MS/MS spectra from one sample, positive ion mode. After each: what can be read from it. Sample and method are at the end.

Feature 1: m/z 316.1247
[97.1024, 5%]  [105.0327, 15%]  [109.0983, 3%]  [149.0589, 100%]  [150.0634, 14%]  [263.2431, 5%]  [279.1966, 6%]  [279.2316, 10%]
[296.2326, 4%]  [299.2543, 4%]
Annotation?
Tentative composition C18H19O5+. The selected precursor is its M+1 isotope peak. Confidence 0.73. tR 5.2 min.

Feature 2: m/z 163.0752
[105.0096, 12%]  [105.0349, 84%](C7H5O+)  [163.0735, 100%]
Annotation?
C10H11O2+; most likely C10H10O2 as [M+H]+. No structure assigned. A better scan would help confirm this. Confidence 0.72. tR 5.2 min.
Ranked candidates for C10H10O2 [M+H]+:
Benzoylacetone, CC(=O)CC(=O)c1ccccc1, p=0.11
Allyl benzoate, C=CCOC(=O)c1ccccc1, p=0.06
[6-(2-methoxyethenyl)cyclohexa-2,4-dien-1-ylidene]methanone, COC=CC1C=CC=CC1=C=O, p=0.05
1-(7-methoxycyclohepta-1,3,4,6-tetraen-1-yl)ethanone, COC1=CC=C=CC=C1C(C)=O, p=0.04
1-hexa-1,3,5-triynoxybutan-2-ol, C#CC#CC#COCC(O)CC, p=0.03
none of these, p=0.71

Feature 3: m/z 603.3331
[171.1003, 12%](C9H15O3+)  [189.1095, 24%]  [227.1261, 71%](C12H19O4+)  [228.1304, 15%]  [397.2207, 56%](C21H33O7+)  [415.2314, 100%](C21H35O8+)  [416.2332, 21%]  [567.3141, 26%](C30H47O10+)
[585.3232, 41%](C30H49O11+)  [586.3260, 12%]
What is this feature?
Tentative composition C30H51O12+. tR 5.2 min.

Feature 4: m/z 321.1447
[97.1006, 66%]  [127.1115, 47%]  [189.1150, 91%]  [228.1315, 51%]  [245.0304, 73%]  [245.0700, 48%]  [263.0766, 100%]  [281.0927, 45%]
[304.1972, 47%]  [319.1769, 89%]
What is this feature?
Tentative composition C16H21N2O5+. The call may need more than this one scan. tR 5.2 min.

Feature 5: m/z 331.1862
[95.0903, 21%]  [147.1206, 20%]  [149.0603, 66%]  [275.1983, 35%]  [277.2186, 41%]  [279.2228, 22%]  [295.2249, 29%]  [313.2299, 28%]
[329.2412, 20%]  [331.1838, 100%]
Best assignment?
Formula: undetermined. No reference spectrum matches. tR 5.3 min.

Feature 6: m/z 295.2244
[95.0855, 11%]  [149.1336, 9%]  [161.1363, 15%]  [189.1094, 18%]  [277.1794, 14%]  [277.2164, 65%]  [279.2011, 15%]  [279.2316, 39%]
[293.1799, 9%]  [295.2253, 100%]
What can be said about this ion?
Tentative composition C18H31O3+. tR 5.3 min.

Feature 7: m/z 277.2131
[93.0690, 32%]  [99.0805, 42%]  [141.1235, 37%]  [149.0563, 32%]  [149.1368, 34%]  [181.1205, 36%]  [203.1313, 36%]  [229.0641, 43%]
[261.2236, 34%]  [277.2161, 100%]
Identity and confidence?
Tentative composition C18H29O2+. A better scan would help confirm this. Some main peaks are unassigned, so the spectrum may be mixed. tR 5.3 min.

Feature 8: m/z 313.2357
[105.0297, 10%]  [149.0098, 7%]  [149.0593, 63%](C9H9O2+)  [189.1104, 8%](C9H17O4+)  [249.2197, 11%](C17H29O+)  [277.2112, 28%]  [295.1304, 5%]  [295.1707, 13%]
[295.2239, 100%](C18H31O3+)  [296.2299, 27%]
Identity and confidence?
Composition C18H33O4+; not identified further. A better scan would help confirm this. Confidence 0.98. tR 5.3 min.

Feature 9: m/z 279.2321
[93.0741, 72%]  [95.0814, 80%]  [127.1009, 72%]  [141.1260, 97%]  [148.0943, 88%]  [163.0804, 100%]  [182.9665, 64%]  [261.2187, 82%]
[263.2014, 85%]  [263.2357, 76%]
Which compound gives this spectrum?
Tentative composition C18H31O2+. A better scan would help confirm this. tR 5.3 min.

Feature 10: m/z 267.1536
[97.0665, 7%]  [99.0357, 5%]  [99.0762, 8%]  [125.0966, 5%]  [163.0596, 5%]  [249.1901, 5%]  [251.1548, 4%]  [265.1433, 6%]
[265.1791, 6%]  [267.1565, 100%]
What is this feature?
Tentative composition C13H24NaO4+. Another ion of the same compound would help confirm this. tR 5.3 min.

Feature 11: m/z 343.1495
[105.0322, 21%](C7H5O+ benzoyl)  [125.1217, 4%]  [163.0172, 6%]  [163.0331, 6%]  [163.0761, 100%](C10H11O2+ (*CC(C)OC(=O)c1ccccc1))  [164.0757, 12%]  [189.0967, 6%]  [201.1118, 8%](C10H17O4+)
[325.2390, 5%]  [341.1991, 6%]
What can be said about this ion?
[M+H]+ of C20H22O5, probably Di(propylene glycol) dibenzoate, CC(COCC(C)OC(=O)c1ccccc1)OC(=O)c1ccccc1. A better scan would help confirm this. Confidence 0.76. tR 5.3 min.
Ranked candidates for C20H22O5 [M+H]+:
Di(propylene glycol) dibenzoate, CC(COCC(C)OC(=O)c1ccccc1)OC(=O)c1ccccc1, p=0.76
2-(2-benzoyloxypropoxy)propyl benzoate, CC(COC(=O)c1ccccc1)OCC(C)OC(=O)c1ccccc1, p=0.03
none of these, p=0.21

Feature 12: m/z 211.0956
[85.0695, 12%]  [99.0444, 9%](C5H7O2+)  [100.0872, 10%]  [105.0344, 56%](C7H5O+ benzoyl)  [123.0807, 8%](C8H11O+)  [149.0067, 11%]  [149.0303, 13%]  [149.0608, 100%](C9H9O2+ (*CCOC(=O)c1ccccc1))
[150.0660, 45%]  [150.1270, 7%]
Identity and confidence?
[M+H]+ of C11H14O4, probably 2-(2-Hydroxyethoxy)ethyl benzoate, O=C(OCCOCCO)c1ccccc1. Likely class: Benzene and substituted derivatives. Confidence 0.72. tR 5.4 min.
Ranked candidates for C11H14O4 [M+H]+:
2-(2-Hydroxyethoxy)ethyl benzoate, O=C(OCCOCCO)c1ccccc1, p=0.72
none of these, p=0.28

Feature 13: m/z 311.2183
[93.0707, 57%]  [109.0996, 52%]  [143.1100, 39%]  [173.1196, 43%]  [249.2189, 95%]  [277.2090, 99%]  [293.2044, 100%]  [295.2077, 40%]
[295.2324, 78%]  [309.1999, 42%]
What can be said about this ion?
Tentative composition C18H31O4+. A better scan would help confirm this. Some main peaks are unassigned, so the spectrum may be mixed. tR 5.4 min.

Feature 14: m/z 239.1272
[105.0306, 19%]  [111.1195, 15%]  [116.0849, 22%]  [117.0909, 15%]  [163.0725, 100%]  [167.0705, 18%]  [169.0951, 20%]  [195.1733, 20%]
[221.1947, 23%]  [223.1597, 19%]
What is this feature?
Composition C13H19O4+; not identified further. A better scan would help confirm this. Some main peaks are unassigned, so the spectrum may be mixed. tR 5.4 min.

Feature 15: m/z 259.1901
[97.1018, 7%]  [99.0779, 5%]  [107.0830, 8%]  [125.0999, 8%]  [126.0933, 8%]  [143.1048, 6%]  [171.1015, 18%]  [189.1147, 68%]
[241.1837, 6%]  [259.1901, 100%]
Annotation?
Tentative composition C14H27O4+. tR 5.5 min.

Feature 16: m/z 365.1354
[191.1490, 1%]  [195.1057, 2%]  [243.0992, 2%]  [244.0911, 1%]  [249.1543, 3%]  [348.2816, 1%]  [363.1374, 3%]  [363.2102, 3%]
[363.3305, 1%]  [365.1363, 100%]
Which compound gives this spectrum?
Composition C20H22NaO5+; not identified further. Another ion of the same compound would help confirm this. tR 5.5 min.

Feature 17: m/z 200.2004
[85.0805, 21%]  [85.1023, 100%](C6H13+)  [86.0828, 19%]  [86.1079, 36%]  [99.1168, 29%](C7H15+)  [140.0794, 21%]  [141.1499, 25%]  [174.9660, 21%]
[183.0985, 24%]  [200.2022, 15%](C12H26NO+ precursor)
Best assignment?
C12H26NO+; most likely C12H25NO as [M+H]+. No structure assigned. Confidence 0.79. tR 5.5 min.
Ranked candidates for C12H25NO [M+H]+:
Dodecanamide, CCCCCCCCCCCC(N)=O, p=0.13
none of these, p=0.87

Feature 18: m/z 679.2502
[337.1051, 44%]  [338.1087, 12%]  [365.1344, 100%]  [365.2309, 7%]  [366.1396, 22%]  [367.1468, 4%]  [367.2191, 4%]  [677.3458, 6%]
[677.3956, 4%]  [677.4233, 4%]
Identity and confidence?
Tentative composition C38H40NaO10+. Another ion of the same compound would help confirm this. Confidence 0.72. tR 5.5 min.

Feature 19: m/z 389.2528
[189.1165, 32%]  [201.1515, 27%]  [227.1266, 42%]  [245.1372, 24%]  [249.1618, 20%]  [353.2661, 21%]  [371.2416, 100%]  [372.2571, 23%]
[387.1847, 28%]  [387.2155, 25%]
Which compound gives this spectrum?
Composition C20H37O7+; not identified further. A better scan would help confirm this. Some main peaks are unassigned, so the spectrum may be mixed. tR 5.6 min.

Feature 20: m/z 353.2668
[93.0695, 18%](C7H9+)  [95.0874, 14%](C7H11+)  [135.1146, 14%]  [163.1432, 17%]  [177.1625, 14%](C13H21+)  [243.2088, 38%](C18H27+)  [261.2202, 100%](C18H29O+)  [262.2120, 17%]
[351.2206, 16%]  [353.2650, 46%](C21H37O4+ precursor)
Which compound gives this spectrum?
A weak lead: MG 18:3, C21H36O4, [M+H]+. Confidence 0.57. tR 5.6 min.

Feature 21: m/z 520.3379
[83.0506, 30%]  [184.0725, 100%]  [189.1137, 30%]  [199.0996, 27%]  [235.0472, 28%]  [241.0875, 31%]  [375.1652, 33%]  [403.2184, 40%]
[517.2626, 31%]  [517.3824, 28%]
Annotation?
Composition C26H51NO7P+; not identified further. A better scan would help confirm this. tR 5.6 min.

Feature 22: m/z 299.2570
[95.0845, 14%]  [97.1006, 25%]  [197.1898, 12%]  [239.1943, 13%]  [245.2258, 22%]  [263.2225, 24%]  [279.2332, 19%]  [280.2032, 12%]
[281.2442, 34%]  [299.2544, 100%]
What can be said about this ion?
Precursor loses 3 H2O to 245.2258. Small ions: 97.1006 C7H13+. Formula: undetermined. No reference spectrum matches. tR 5.6 min.

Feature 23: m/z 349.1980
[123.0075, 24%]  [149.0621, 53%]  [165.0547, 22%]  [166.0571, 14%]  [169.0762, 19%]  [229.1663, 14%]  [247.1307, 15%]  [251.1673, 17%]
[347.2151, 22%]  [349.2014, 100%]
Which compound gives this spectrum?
Tentative composition C18H30NaO5+. Another ion of the same compound would help confirm this. Some main peaks are unassigned, so the spectrum may be mixed. tR 5.6 min.

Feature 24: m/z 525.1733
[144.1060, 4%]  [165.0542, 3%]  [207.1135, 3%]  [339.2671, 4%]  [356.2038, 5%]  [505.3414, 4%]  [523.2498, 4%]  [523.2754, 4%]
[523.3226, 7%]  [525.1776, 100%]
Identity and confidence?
Composition C26H30NaO10+; not identified further. Another ion of the same compound would help confirm this. tR 5.6 min.

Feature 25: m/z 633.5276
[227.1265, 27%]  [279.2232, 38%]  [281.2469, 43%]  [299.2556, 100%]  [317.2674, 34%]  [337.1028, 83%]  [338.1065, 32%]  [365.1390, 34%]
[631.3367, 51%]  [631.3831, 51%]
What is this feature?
Composition C36H73O8+; not identified further. A better scan would help confirm this. tR 5.6 min.

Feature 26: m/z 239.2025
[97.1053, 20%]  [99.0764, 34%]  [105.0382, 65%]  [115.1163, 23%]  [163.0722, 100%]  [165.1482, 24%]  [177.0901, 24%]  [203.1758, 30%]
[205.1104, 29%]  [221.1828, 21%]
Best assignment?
Formula: undetermined. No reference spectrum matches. tR 5.6 min.

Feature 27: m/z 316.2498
[105.0316, 11%]  [141.1271, 14%](C9H17O+)  [149.0604, 100%](C9H9O2+)  [150.0633, 12%]  [159.0997, 5%]  [173.1186, 8%](C9H17O3+)  [175.0979, 9%](C8H15O4+)  [279.2336, 28%]
[280.2346, 12%]  [297.2314, 12%]
Best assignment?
Tentative composition C17H34NO4+. The call may need more than this one scan. Confidence 0.54. tR 5.7 min.

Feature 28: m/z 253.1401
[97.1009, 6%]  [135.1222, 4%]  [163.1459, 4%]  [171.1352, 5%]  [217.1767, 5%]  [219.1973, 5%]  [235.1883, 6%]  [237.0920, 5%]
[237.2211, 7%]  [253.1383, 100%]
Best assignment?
Small ions: 97.1009 C7H13+. Formula: undetermined. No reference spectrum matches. tR 5.7 min.

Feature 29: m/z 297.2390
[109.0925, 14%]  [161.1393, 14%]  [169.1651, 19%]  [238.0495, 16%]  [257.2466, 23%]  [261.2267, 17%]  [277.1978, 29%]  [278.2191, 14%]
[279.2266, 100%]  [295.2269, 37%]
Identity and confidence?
Small ions: 161.1393 C6H17N4O+. Formula candidates: C14H29N6O+ (55% of fragment height). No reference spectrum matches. tR 5.7 min.

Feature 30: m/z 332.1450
[91.0632, 14%]  [109.0713, 16%]  [121.1065, 12%]  [141.0803, 12%]  [149.0595, 100%](C9H9O2+)  [150.0606, 11%]  [175.0953, 13%](C8H15O4+)  [179.1088, 12%]
[263.1228, 12%]  [279.2187, 13%]
Identity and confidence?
C18H22NO5+; most likely C18H18O5 as [M+NH4]+. No structure assigned. A better scan would help confirm this. Confidence 0.70. tR 5.7 min.
Ranked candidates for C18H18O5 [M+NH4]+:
Diethylene glycol dibenzoate, O=C(OCCOCCOC(=O)c1ccccc1)c1ccccc1, p=0.32
none of these, p=0.68

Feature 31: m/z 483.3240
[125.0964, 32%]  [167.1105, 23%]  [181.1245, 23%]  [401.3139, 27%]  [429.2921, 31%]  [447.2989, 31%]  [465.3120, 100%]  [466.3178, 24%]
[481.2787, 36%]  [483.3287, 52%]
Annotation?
Precursor loses H2O to 465.3120, 3 H2O to 429.2921. Formula: undetermined. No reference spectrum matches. tR 5.7 min.

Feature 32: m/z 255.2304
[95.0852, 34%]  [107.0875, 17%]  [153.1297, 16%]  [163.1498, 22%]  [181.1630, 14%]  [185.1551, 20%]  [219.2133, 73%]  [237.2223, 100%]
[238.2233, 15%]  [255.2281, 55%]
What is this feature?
Precursor loses H2O to 237.2223. Formula: undetermined. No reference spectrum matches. tR 5.7 min.

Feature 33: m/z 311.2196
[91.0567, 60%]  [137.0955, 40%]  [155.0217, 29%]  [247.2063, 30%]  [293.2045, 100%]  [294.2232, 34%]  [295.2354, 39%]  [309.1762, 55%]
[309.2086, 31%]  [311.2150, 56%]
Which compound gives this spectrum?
Precursor loses CH2O2 + H2O to 247.2063. Formula: undetermined. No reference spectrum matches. tR 5.7 min.

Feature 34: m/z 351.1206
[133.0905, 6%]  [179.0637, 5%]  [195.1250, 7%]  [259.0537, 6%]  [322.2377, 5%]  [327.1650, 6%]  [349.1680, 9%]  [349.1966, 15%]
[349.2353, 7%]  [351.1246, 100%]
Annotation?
Composition C19H20NaO5+; not identified further. Another ion of the same compound would help confirm this. tR 5.7 min.

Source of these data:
Organism or sample type: Homo sapiens
Mass spectrometer: maXis
This injection: clinical group: deceased; method: reverse phase C18, positive ESI, maXis II; treatment: decomposition of donor body outdoors; material: skin swab; extract: 80% methanol
Title: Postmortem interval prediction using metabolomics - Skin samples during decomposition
